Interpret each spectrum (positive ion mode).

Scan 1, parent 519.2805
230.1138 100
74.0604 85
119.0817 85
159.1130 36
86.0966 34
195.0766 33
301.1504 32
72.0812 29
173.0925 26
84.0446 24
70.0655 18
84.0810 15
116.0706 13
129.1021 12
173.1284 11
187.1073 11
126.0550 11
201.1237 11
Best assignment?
Formula candidates: C26H39N4O7+ (score 0.21, explains 97%). Low-mass fragments fit 116.0706 C5H10NO2+, 86.0966 C5H12N+, 84.0810 C5H10N+, 84.0446 C4H6NO+, 74.0604 C3H8NO+, 72.0812 C4H10N+, 70.0655 C4H8N+. Commonly read as 86.0966 (leucine or isoleucine immonium), 84.0446 (glutamate or glutamine fragment), 70.0655 (proline immonium), though other structures fit. Retention 36 s.

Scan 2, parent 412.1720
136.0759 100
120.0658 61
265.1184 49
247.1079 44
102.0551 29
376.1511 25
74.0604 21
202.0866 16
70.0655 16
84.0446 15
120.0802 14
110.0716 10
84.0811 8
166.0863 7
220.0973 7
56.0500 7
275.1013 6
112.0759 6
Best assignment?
Likely formula C18H25N3O8 ([M+H]+, ion C18H26N3O8+). (p = 0.80). Retention 28 s.
Peak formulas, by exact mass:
- 376.1511 C18H22N3O6+ (2 H2O lost)
- 275.1013 C14H15N2O4+ (C4H11NO4 lost)
- 265.1184 C13H17N2O4+ (C5H9NO4 lost)
- 247.1079 C13H15N2O3+ (C5H11NO5 lost)
- 220.0973 C12H14NO3+ (C6H12N2O5 lost)
- 202.0866 C12H12NO2+
- 166.0863 C9H12NO2+
- 136.0759 C8H10NO+
- 120.0802 C8H10N+
- 120.0658 C4H10NO3+
- 112.0759 C6H10NO+
- 110.0716 C5H8N3+
- 102.0551 C4H8NO2+
- 84.0811 C5H10N+
- 84.0446 C4H6NO+
- 74.0604 C3H8NO+
- 70.0655 C4H8N+
- 56.0500 C3H6N+
Candidates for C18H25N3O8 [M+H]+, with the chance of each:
- Glu-Tyr-Thr, CC(O)C(NC(=O)C(Cc1ccc(O)cc1)NC(=O)C(N)CCC(=O)O)C(=O)O, p=21%
- Tyr-Glu-Thr, CC(O)C(NC(=O)C(CCC(=O)O)NC(=O)C(N)Cc1ccc(O)cc1)C(=O)O, p=10%
- Thr-Tyr-Glu, CC(O)C(N)C(=O)NC(Cc1ccc(O)cc1)C(=O)NC(CCC(=O)O)C(=O)O, p=5%
- Tyr-Thr-Glu, CC(O)C(NC(=O)C(N)Cc1ccc(O)cc1)C(=O)NC(CCC(=O)O)C(=O)O, p=4%
- other, p=60%

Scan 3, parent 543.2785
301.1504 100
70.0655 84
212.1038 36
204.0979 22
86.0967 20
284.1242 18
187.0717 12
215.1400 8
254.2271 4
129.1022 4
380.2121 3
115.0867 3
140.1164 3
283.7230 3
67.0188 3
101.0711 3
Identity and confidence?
Likely formula C23H38N6O9 ([M+H]+, ion C23H39N6O9+). (p = 0.89). Retention 44 s.
Peak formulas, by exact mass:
- 284.1242 C12H18N3O5+
- 215.1400 C10H19N2O3+
- 212.1038 C9H14N3O3+
- 204.0979 C7H14N3O4+
- 86.0967 C5H12N+
- 70.0655 C4H8N+

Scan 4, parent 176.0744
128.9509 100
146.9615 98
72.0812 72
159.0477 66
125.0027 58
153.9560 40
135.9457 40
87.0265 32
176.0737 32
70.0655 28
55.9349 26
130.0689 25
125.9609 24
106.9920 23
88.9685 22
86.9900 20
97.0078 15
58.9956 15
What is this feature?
Best ion formula, uncertain: C7H14NO2S+. This scan alone may not settle the call. Some main peaks are unassigned, so the spectrum may be mixed. Retention 41 s.

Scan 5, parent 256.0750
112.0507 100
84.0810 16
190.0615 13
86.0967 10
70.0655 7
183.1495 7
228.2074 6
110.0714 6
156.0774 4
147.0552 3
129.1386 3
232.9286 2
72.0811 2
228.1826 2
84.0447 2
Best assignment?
Formula candidates: C10H14N3O3S+ (score 0.62, explains 72%). If right, neutral C10H13N3O3S, [M+H]+. Under C10H14N3O3S+: peaks explained: 190.0615 C9H8N3O2+, 156.0774 C6H10N3O2+, 112.0507 C4H6N3O+, 110.0714 C5H8N3+, 84.0810 C5H10N+, 70.0655 C4H8N+. Retention 40 s.

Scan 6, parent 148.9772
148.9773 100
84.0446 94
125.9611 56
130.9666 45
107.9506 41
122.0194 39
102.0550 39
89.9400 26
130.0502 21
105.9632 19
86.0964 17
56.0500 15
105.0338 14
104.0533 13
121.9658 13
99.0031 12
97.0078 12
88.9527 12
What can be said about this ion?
Likely iron adduct ion: FeC2H7NO3+. (p = 0.97). Retention 45 s.

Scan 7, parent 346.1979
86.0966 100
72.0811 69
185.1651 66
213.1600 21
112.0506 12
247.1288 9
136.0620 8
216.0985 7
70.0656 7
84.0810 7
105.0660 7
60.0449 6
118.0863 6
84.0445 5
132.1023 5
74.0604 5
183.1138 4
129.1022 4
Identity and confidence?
Likely formula C15H27N3O6 ([M+H]+, ion C15H28N3O6+). Likely class: Polypeptides. (p = 0.98). Retention 39 s.
Peak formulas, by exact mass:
- 247.1288 C10H19N2O5+ (C5H9NO lost)
- 216.0985 C8H14N3O4+ (C7H14O2 lost)
- 213.1600 C11H21N2O2+ (C4H7NO4 lost)
- 185.1651 C10H21N2O+ (C5H7NO5 lost)
- 183.1138 C9H15N2O2+ (C6H13NO4 lost)
- 132.1023 C6H14NO2+
- 129.1022 C6H13N2O+
- 118.0863 C5H12NO2+
- 112.0506 C4H6N3O+
- 105.0660 C3H9N2O2+
- 86.0966 C5H12N+
- 84.0810 C5H10N+
- 84.0445 C4H6NO+
- 74.0604 C3H8NO+
- 72.0811 C4H10N+
- 70.0656 C4H8N+
- 60.0449 C2H6NO+
Candidates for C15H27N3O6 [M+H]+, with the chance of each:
- Val-Leu-Asp, CC(C)CC(NC(=O)C(N)C(C)C)C(=O)NC(CC(=O)O)C(=O)O, p=11%
- Val-Ile-Asp, CCC(C)C(NC(=O)C(N)C(C)C)C(=O)NC(CC(=O)O)C(=O)O, p=5%
- Leu-Val-Asp, CC(C)CC(N)C(=O)NC(C(=O)NC(CC(=O)O)C(=O)O)C(C)C, p=3%
- other, p=81%

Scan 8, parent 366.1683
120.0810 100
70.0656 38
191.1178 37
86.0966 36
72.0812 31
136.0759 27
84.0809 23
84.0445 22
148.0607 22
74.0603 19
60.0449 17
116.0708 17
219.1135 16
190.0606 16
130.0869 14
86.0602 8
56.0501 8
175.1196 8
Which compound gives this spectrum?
Low-mass fragments fit 130.0869 C6H12NO2+, 120.0810 C8H10N+, 116.0708 C5H10NO2+, 86.0966 C5H12N+, 86.0602 C4H8NO+, 84.0809 C5H10N+, 84.0445 C4H6NO+, 74.0603 C3H8NO+, 72.0812 C4H10N+, 70.0656 C4H8N+, 60.0449 C2H6NO+, 56.0501 C3H6N+. Commonly read as 120.0810 (phenylalanine immonium), 86.0966 (leucine or isoleucine immonium), 84.0809 (lysine or pipecolate immonium), though other structures fit. Retention 49 s.

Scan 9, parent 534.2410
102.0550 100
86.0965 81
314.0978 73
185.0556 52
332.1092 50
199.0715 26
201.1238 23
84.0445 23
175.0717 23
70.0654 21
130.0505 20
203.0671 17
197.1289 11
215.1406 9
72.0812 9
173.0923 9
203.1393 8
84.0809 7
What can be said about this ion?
Best ion formula, uncertain: C21H36N5O11+. (p = 0.53). Retention 44 s.
Peak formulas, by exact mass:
- 332.1092 C12H18N3O8+
- 314.0978 C12H16N3O7+
- 215.1406 C10H19N2O3+
- 203.1393 C9H19N2O3+
- 203.0671 C7H11N2O5+
- 201.1238 C9H17N2O3+
- 199.0715 C8H11N2O4+
- 197.1289 C10H17N2O2+
- 185.0556 C7H9N2O4+
- 175.0717 C6H11N2O4+
- 173.0923 C7H13N2O3+
- 130.0505 C5H8NO3+
- 102.0550 C4H8NO2+
- 86.0965 C5H12N+
- 84.0809 C5H10N+
- 84.0445 C4H6NO+
- 72.0812 C4H10N+
- 70.0654 C4H8N+

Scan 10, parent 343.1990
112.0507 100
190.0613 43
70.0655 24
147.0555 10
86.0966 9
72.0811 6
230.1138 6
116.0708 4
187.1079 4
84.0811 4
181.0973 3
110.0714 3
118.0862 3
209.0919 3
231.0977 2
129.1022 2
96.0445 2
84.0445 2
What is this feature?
Likely formula C15H26N4O5 ([M+H]+, ion C15H27N4O5+). This scan alone may not settle the call. (p = 0.78). Retention 34 s.
Peak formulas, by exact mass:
- 230.1138 C9H16N3O4+ (C6H11NO lost)
- 147.0555 C8H7N2O+ (C7H20N2O4 lost)
- 116.0708 C5H10NO2+
- 112.0507 C4H6N3O+
- 86.0966 C5H12N+
- 72.0811 C4H10N+
- 70.0655 C4H8N+
Candidates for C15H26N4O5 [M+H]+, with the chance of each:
- Leu-Asn-Pro, CC(C)CC(N)C(=O)NC(CC(N)=O)C(=O)N1CCCC1C(=O)O, p=4%
- Gln-Val-Pro, CC(C)C(NC(=O)C(N)CCC(N)=O)C(=O)N1CCCC1C(=O)O, p=3%
- Asn-Ile-Pro, CCC(C)C(NC(=O)C(N)CC(N)=O)C(=O)N1CCCC1C(=O)O, p=3%
- other, p=90%

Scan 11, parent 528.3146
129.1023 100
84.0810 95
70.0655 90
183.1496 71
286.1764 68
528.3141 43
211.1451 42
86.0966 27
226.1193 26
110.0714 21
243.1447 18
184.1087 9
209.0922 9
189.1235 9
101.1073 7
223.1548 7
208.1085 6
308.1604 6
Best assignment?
Low-mass fragments fit 101.1073 C5H13N2+, 86.0966 C5H12N+, 84.0810 C5H10N+, 70.0655 C4H8N+. Commonly read as 86.0966 (leucine or isoleucine immonium), 84.0810 (lysine or pipecolate immonium), 70.0655 (proline immonium), though other structures fit. Retention 40 s.

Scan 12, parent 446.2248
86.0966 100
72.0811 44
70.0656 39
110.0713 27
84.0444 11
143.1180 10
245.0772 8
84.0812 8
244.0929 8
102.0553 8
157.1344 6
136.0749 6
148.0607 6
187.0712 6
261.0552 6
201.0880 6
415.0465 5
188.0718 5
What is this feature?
Best ion formula, uncertain: C18H32N5O8+. Another ion of the same compound would help confirm this. (p = 0.82). Retention 49 s.
Peak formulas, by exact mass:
- 245.0772 C9H13N2O6+
- 244.0929 C9H14N3O5+
- 201.0880 C8H13N2O4+
- 188.0718 C11H10NO2+
- 187.0712 C7H11N2O4+
- 157.1344 C8H17N2O+
- 148.0607 C5H10NO4+
- 143.1180 C7H15N2O+
- 136.0749 C8H10NO+
- 110.0713 C5H8N3+
- 102.0553 C4H8NO2+
- 86.0966 C5H12N+
- 84.0812 C5H10N+
- 84.0444 C4H6NO+
- 72.0811 C4H10N+
- 70.0656 C4H8N+

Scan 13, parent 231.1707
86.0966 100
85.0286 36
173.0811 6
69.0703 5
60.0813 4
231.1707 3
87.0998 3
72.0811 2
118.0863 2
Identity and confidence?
Likely formula C11H22N2O3 ([M+H]+, ion C11H23N2O3+). (p = 0.95). Retention 39 s.
Peak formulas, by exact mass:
- 231.1707 C11H23N2O3+ (precursor)
- 86.0966 C5H12N+ (C6H11NO3 lost)
- 85.0286 C4H5O2+ (C7H18N2O lost)
- 69.0703 C5H9+ (C6H14N2O3 lost)
Candidates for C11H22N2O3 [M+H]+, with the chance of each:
- H-Ile-Val-OH, CCC(C)C(N)C(=O)NC(C(=O)O)C(C)C, p=11%
- Leucylvaline, CC(C)CC(N)C(=O)NC(C(=O)O)C(C)C, p=5%
- other, p=84%

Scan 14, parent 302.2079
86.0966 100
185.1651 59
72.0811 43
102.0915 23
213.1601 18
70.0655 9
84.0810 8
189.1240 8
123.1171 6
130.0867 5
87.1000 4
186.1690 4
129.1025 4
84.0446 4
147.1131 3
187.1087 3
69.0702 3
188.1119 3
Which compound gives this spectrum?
Tentatively Ile-Val-Ala, CCC(C)C(N)C(=O)NC(C(=O)NC(C)C(=O)O)C(C)C or a related isomer (C14H27N3O4, [M+H]+). (p = 0.51). Retention 42 s.
Peak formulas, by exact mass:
- 213.1601 C11H21N2O2+ (C3H7NO2 lost)
- 189.1240 C8H17N2O3+ (C6H11NO lost)
- 185.1651 C10H21N2O+ (C4H7NO3 lost)
- 130.0867 C6H12NO2+ (C8H16N2O2 lost)
- 123.1171 C9H15+ (C5H13N3O4 lost)
- 102.0915 C5H12NO+
- 86.0966 C5H12N+
- 84.0810 C5H10N+
- 72.0811 C4H10N+
- 70.0655 C4H8N+
Candidates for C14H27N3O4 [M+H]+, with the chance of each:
- Ile-Val-Ala, CCC(C)C(N)C(=O)NC(C(=O)NC(C)C(=O)O)C(C)C, p=24%
- Val-Ile-Ala, CCC(C)C(NC(=O)C(N)C(C)C)C(=O)NC(C)C(=O)O, p=4%
- Leu-Val-Ala, CC(C)CC(N)C(=O)NC(C(=O)NC(C)C(=O)O)C(C)C, p=3%
- other, p=69%

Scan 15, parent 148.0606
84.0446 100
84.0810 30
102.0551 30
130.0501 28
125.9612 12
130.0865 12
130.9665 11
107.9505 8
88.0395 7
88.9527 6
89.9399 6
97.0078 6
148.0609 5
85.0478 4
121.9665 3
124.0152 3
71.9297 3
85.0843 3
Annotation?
Likely glutamic acid, NC(CCC(=O)O)C(=O)O (C5H9NO4, [M+H]+). (p = 0.90). Retention 39 s.
Peak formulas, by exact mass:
- 148.0609 C5H10NO4+ (precursor)
- 130.0501 C5H8NO3+ (H2O lost)
- 102.0551 C4H8NO2+ (CH2O2 lost)
- 88.0395 C3H6NO2+ (C2H4O2 lost)
- 84.0446 C4H6NO+ (CH2O2 + H2O lost)
Candidates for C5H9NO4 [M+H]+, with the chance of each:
- glutamic acid, NC(CCC(=O)O)C(=O)O, p=90%
- other, p=10%
